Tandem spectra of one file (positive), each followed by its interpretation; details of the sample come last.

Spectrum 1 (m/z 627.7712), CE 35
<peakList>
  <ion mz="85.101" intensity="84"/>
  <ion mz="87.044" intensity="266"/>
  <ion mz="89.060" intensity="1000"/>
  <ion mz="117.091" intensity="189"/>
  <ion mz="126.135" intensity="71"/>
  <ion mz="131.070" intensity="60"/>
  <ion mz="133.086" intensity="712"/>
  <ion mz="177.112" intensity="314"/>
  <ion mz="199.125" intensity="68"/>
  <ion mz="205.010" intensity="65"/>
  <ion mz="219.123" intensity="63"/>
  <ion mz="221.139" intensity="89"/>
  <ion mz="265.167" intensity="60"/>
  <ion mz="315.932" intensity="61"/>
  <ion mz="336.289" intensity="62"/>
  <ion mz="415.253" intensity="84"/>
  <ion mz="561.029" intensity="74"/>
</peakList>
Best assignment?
Low-mass fragments fit 117.091 C6H13O2+, 89.060 C4H9O2+, 87.044 C4H7O2+. Commonly read as 89.060 (polyethylene glycol unit), though other structures fit. Formula: undetermined. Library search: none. The spectrum may be mixed. tR 137 s.

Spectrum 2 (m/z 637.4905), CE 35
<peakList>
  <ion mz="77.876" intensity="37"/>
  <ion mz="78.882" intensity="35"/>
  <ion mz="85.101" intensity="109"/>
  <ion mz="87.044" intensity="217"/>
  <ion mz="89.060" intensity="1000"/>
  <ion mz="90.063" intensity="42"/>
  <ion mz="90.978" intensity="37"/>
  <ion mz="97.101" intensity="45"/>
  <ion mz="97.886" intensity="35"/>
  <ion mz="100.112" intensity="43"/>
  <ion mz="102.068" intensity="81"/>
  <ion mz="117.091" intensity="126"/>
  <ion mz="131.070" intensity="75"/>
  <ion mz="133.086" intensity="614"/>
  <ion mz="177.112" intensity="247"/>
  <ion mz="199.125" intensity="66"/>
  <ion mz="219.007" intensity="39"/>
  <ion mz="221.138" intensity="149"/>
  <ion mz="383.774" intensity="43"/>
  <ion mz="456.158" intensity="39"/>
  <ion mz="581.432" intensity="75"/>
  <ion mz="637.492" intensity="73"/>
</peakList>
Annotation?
Low-mass fragments fit 117.091 C6H13O2+, 89.060 C4H9O2+, 87.044 C4H7O2+. Commonly read as 89.060 (polyethylene glycol unit), though other structures fit. Formula: undetermined. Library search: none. tR 137 s.

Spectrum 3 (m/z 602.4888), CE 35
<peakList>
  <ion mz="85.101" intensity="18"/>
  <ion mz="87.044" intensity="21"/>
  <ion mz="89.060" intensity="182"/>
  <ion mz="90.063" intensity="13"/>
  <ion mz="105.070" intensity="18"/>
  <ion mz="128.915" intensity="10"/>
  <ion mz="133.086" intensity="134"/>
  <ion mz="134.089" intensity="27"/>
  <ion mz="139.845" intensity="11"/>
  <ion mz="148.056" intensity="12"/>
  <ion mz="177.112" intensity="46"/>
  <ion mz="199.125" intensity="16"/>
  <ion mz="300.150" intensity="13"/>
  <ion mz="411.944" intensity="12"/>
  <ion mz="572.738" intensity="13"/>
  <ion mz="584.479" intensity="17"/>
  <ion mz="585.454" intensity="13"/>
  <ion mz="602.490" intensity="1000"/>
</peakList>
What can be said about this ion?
Low-mass fragments fit 105.070 C8H9+, 89.060 C4H9O2+, 87.044 C4H7O2+. Commonly read as 89.060 (polyethylene glycol unit), though other structures fit. Formula: undetermined. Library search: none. The spectrum may be mixed. tR 139 s.

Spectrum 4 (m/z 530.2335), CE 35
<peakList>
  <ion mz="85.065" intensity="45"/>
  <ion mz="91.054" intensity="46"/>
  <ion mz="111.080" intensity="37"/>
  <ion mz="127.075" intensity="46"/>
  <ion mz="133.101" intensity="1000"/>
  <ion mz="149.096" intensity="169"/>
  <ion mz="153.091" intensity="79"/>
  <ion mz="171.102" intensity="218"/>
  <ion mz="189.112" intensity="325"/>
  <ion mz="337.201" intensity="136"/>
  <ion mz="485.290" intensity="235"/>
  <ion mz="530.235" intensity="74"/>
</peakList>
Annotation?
Low-mass fragments fit 171.102 C9H15O3+, 149.096 C10H13O+. Formula: undetermined. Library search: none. The spectrum may be mixed. tR 140 s.

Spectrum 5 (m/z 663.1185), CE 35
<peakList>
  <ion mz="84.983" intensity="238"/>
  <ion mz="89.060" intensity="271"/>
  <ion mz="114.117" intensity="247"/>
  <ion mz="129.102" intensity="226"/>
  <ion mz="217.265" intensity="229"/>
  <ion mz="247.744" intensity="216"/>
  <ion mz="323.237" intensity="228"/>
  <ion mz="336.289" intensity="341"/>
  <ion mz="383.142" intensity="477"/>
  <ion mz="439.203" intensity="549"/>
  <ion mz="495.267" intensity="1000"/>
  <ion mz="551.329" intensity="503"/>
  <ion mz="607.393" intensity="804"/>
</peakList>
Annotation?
Low-mass fragments fit 129.102 C6H13N2O+, 89.060 C4H9O2+. Commonly read as 89.060 (polyethylene glycol unit), though other structures fit. Formula: undetermined. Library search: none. tR 141 s.

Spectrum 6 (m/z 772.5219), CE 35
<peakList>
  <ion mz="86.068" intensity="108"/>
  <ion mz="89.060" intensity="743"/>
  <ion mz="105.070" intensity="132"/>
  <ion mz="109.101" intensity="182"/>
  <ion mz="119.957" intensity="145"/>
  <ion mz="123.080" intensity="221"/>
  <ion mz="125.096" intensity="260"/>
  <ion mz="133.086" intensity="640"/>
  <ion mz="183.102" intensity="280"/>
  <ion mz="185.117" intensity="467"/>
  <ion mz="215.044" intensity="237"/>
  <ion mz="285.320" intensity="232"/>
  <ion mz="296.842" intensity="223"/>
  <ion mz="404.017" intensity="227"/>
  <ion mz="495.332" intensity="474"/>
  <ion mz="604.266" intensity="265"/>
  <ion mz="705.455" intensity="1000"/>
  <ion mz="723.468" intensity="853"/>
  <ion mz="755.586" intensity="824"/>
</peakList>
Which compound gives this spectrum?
Best ion formula, uncertain: C41H74NO12+. The spectrum may be mixed. tR 141 s.
Candidates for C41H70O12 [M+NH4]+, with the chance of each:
- Mutalomycin, COC1C(C)C(C(C)C2OC3(CCC(C)(C4CCC(C)(C5OC(C6OC(C)(O)C(C)CC6C)CC5C)O4)O3)CC(O)C2C)OC(O)(C(C)C(=O)O)C1C 0.29
- other 0.71

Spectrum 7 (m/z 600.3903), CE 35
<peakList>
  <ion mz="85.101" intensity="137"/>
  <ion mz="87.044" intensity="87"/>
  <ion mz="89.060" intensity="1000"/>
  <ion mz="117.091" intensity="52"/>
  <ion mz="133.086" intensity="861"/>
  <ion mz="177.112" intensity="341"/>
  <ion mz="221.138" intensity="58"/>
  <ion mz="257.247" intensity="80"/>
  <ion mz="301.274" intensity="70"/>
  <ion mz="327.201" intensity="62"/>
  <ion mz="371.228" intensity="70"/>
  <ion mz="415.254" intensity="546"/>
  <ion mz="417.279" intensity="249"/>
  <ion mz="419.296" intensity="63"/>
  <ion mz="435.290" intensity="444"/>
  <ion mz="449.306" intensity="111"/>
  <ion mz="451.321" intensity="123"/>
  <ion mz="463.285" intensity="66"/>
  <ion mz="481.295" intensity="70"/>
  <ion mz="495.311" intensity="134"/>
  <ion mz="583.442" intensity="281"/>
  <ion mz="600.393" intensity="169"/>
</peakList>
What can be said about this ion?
Low-mass fragments fit 89.060 C4H9O2+, 87.044 C4H7O2+, 85.101 C6H13+. Commonly read as 89.060 (polyethylene glycol unit), though other structures fit. Formula: undetermined. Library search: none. The spectrum may be mixed. tR 142 s.

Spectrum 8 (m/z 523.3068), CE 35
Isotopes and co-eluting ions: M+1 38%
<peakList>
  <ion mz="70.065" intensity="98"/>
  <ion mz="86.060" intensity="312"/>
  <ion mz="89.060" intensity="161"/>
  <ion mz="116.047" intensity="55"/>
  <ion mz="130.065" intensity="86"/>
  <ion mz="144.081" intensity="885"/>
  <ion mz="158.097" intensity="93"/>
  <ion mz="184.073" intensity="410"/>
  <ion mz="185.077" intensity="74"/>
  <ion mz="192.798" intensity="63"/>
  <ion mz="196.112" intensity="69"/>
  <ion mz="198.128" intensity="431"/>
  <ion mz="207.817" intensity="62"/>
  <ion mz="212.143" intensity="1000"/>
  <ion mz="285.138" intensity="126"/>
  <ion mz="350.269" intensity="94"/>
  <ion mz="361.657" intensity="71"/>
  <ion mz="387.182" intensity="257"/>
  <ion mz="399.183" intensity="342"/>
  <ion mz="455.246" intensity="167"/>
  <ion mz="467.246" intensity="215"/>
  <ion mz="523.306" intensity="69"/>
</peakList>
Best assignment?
Low-mass fragments fit 144.081 C10H10N+, 89.060 C4H9O2+, 86.060 C4H8NO+. Commonly read as 89.060 (polyethylene glycol unit), though other structures fit. Formula: undetermined. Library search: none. tR 142 s.

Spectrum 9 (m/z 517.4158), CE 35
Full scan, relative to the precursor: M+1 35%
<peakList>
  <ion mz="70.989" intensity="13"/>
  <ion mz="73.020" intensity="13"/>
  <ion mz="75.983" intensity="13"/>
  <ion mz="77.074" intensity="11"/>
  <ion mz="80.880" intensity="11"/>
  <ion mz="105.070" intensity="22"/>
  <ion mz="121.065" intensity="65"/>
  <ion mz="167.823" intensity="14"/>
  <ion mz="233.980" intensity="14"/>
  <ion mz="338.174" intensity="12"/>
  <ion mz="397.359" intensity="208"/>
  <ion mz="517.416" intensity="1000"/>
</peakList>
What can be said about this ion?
Tentative formulas, best first: C35H53N2O+ (score 0.54, explains 49%). The first would be C35H52N2O as [M+H]+. Assuming C35H53N2O+: peaks explained: 397.359 C27H45N2+, 121.065 C8H9O+. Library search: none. tR 143 s.

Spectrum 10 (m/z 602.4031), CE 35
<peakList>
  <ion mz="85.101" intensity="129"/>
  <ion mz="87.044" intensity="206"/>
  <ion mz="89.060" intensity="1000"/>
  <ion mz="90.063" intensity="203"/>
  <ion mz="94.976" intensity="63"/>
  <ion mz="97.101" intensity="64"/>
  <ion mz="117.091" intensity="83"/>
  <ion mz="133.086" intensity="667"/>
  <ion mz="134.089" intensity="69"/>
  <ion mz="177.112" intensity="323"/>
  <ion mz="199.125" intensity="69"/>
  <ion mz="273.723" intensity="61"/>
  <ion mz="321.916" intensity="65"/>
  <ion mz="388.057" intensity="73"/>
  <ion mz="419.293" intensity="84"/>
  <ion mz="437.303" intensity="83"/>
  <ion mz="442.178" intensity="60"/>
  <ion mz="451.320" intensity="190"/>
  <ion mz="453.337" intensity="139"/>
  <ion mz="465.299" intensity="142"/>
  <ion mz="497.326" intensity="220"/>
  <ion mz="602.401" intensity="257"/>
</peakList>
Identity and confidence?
Low-mass fragments fit 89.060 C4H9O2+, 87.044 C4H7O2+, 85.101 C6H13+. Commonly read as 89.060 (polyethylene glycol unit), though other structures fit. Tentative formulas, best first: C33H57NNaO7+ (score 0.17, explains 71%). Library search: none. The spectrum may be mixed. tR 143 s.

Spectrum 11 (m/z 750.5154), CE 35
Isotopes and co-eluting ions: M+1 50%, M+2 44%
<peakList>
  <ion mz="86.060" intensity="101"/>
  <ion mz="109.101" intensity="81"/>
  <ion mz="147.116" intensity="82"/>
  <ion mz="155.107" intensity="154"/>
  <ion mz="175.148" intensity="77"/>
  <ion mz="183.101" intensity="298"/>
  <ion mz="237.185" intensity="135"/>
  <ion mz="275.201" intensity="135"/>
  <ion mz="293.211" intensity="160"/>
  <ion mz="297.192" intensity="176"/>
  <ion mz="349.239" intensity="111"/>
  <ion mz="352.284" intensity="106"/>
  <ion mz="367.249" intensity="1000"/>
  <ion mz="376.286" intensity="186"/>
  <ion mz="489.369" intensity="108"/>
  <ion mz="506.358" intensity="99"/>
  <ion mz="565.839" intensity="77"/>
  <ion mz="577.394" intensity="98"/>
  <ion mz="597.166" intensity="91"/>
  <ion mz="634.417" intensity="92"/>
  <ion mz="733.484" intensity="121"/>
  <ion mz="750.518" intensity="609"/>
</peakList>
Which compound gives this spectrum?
Low-mass fragments fit 155.107 C9H15O2+, 147.116 C11H15+, 86.060 C4H8NO+. Formula: undetermined. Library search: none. tR 143 s.

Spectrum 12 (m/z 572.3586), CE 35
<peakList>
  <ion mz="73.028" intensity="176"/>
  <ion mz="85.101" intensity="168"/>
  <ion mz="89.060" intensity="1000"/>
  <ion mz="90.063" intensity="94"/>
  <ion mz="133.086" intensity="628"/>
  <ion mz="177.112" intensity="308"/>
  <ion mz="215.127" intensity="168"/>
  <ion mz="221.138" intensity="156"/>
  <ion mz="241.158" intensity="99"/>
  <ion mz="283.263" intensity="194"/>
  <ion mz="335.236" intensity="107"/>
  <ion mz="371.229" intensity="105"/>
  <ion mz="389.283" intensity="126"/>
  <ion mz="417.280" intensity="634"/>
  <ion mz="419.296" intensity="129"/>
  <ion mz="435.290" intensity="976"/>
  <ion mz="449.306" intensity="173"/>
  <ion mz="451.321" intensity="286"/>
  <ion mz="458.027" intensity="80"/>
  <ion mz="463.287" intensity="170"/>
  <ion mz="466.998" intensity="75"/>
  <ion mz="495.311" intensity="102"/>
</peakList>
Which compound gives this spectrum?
Fragment formulas: 451.321 C30H43O3+, 449.306 C30H41O3+, 435.290 C29H39O3+, 283.263 C18H35O2+, 215.127 C11H19O4+, 73.028 C3H5O2+. Best ion formula, uncertain: C33H50NO7+. The spectrum may be mixed. tR 144 s.

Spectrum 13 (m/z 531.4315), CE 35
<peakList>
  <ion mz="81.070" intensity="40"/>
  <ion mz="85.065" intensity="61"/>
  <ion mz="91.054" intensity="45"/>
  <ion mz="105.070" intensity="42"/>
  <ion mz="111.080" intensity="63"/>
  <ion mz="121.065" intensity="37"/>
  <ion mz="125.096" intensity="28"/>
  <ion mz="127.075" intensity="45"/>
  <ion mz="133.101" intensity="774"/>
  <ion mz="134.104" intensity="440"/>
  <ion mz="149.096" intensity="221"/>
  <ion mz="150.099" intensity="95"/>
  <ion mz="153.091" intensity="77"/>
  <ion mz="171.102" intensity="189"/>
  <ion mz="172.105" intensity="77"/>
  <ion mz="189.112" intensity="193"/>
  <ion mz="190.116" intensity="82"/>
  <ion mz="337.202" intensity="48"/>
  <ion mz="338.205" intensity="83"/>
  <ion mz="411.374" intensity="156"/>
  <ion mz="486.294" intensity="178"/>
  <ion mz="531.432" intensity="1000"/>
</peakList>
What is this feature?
Low-mass fragments fit 171.102 C9H15O3+, 149.096 C10H13O+, 111.080 C7H11O+. Formula: undetermined. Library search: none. The spectrum may be mixed. tR 144 s.

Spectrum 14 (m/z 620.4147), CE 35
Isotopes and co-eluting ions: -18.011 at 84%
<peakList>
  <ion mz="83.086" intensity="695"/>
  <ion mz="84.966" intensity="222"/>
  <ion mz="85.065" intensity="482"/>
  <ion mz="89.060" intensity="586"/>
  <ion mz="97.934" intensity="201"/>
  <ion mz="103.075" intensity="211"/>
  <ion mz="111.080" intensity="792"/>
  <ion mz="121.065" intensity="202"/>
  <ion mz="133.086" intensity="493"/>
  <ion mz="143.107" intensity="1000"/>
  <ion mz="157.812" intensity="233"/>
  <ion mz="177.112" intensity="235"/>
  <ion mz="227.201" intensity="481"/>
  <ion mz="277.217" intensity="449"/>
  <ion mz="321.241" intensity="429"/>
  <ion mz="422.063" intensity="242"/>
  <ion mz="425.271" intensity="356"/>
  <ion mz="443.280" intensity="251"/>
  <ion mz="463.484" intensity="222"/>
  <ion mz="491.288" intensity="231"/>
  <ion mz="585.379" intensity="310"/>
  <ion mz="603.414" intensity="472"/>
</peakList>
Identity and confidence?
Low-mass fragments fit 143.107 C8H15O2+, 111.080 C7H11O+, 83.086 C6H11+. Formula: undetermined. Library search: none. tR 144 s.

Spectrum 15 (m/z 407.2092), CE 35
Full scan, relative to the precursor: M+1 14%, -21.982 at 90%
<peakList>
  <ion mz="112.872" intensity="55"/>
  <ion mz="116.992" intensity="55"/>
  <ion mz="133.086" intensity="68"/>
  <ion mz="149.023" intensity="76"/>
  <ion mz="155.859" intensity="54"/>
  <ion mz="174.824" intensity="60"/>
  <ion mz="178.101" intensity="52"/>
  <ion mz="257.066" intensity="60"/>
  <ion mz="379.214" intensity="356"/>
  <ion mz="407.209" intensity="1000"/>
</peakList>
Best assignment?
Losses from the precursor: CO to 379.214. Formula: undetermined. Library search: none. tR 144 s.

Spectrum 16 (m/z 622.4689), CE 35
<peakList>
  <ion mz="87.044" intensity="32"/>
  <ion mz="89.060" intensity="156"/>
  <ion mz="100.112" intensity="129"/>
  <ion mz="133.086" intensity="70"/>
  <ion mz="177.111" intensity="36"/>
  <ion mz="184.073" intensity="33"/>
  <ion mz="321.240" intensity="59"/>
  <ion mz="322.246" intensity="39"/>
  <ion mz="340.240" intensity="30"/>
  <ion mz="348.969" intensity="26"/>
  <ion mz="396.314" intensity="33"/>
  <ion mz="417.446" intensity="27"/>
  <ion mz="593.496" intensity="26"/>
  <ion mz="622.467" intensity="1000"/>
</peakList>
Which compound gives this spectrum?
Best ion formula, uncertain: C36H64NO7+. A better scan would help confirm this. The spectrum may be mixed. tR 145 s.

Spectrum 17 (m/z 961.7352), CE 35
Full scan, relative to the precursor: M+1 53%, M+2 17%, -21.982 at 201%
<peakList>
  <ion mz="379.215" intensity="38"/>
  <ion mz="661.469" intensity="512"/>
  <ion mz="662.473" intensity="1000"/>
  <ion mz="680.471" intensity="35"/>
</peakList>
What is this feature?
Best ion formula, uncertain: C54H103N2NaO8P+. This ion alone may not settle the call. tR 145 s.

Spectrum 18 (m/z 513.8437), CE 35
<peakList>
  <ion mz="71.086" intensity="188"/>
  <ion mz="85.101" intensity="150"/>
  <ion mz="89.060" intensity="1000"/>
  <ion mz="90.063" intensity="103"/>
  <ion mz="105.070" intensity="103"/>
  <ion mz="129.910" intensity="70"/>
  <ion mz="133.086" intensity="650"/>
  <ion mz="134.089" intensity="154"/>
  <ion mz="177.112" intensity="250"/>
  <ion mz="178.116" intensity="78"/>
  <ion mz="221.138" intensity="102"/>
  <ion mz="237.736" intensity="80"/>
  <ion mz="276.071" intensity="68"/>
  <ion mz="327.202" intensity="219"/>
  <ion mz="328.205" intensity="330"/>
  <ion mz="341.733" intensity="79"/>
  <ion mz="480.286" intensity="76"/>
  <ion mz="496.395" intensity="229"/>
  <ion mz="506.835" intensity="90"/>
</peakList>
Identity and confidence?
Low-mass fragments fit 89.060 C4H9O2+, 85.101 C6H13+, 71.086 C5H11+. Commonly read as 89.060 (polyethylene glycol unit), though other structures fit. Formula: undetermined. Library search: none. tR 147 s.

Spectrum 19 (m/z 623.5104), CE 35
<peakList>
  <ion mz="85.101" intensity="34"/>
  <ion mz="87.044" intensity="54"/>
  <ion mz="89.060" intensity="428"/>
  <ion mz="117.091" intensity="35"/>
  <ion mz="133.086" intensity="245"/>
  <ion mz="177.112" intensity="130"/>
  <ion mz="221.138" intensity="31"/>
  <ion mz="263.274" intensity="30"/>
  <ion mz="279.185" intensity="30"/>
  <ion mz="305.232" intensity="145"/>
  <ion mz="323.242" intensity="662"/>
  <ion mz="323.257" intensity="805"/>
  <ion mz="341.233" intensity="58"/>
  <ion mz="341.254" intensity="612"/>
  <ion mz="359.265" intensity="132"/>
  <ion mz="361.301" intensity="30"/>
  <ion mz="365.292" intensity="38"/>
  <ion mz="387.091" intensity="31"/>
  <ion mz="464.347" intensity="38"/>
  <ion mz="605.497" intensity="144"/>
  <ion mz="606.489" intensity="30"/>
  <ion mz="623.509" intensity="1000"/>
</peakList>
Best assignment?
Low-mass fragments fit 89.060 C4H9O2+, 87.044 C4H7O2+. Commonly read as 89.060 (polyethylene glycol unit), though other structures fit. Formula: undetermined. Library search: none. The spectrum may be mixed. tR 147 s.

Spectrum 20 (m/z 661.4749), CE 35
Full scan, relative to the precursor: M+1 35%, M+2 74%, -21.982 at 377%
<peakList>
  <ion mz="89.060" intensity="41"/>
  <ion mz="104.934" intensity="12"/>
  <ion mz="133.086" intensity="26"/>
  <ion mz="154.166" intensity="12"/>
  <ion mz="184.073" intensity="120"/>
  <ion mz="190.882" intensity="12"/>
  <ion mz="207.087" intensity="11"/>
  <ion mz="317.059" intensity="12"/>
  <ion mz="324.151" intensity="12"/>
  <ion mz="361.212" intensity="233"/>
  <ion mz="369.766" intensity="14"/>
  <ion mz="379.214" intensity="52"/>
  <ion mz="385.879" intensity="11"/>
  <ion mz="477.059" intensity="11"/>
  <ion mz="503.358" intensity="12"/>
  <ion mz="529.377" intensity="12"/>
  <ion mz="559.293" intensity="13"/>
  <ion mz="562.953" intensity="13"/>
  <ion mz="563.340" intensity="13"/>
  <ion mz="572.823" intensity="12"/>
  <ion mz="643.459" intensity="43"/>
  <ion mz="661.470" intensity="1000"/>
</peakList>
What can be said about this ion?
Low-mass fragments fit 89.060 C4H9O2+. Commonly read as 89.060 (polyethylene glycol unit), though other structures fit. Formula: undetermined. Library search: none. tR 147 s.

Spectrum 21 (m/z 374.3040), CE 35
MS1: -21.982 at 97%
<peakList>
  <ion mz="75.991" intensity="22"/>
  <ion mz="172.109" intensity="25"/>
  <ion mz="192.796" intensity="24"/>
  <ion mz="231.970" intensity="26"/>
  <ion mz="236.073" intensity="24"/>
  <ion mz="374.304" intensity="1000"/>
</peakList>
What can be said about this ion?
Composition C22H41NNaO2+; not identified further. This ion alone may not settle the call. tR 149 s.

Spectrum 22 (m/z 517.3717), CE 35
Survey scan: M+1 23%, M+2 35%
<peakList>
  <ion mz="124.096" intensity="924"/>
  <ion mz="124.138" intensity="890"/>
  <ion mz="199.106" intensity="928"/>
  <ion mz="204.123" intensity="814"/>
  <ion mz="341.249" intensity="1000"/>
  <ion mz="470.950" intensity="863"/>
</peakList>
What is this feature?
Composition C26H54NaO8+; not identified further. This ion alone may not settle the call. Some main peaks are unassigned, so the spectrum may be mixed. tR 150 s.

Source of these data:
Sample origin: Homo sapiens
Acquired on: Obitrap ID-X Tribrid
Sample: material: tibial bone; method: reversed-phase C18, positive ESI, lipidomics; decomposition stage: Skeletonised; clinical group: deceased body donor; time: 834 days post-mortem
Project: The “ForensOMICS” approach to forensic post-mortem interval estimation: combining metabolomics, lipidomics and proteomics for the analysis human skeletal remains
